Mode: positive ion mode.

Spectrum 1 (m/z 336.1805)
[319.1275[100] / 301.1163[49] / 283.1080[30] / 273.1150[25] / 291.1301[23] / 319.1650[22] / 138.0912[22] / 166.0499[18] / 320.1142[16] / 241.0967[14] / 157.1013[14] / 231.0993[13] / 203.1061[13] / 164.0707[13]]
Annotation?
Composition C18H26NO5+; not identified further. This scan alone may not settle the call. Some main peaks are unassigned, so the spectrum may be mixed. It comes off at 3.1 min.

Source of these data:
Source given for the study: environmental samples
Instrument: Q Exactive
Setting: Surface
Method: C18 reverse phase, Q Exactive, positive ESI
Extract: solid phase extraction (PPL), methanol
Material: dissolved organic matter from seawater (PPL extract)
Latitude and longitude as deposited: 18.50 N, 108.50 W
Project: Lab ETNP 2017 and 2018
